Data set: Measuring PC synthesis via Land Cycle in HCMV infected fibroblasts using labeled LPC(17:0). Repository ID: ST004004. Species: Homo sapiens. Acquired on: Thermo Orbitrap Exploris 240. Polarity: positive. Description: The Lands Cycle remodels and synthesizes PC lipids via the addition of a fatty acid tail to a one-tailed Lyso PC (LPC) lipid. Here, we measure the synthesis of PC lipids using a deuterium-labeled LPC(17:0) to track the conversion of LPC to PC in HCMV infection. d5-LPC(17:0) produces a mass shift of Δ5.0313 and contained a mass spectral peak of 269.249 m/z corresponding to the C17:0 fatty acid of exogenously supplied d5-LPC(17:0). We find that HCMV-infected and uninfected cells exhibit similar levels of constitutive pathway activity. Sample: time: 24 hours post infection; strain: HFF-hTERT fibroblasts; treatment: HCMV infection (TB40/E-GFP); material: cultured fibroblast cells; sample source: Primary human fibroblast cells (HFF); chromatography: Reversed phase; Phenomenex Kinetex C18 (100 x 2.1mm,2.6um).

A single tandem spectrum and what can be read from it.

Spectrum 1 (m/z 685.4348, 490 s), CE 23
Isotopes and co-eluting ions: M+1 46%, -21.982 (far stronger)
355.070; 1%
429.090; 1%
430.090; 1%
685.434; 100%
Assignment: Reads as siloxane background ion. Confidence 0.95.
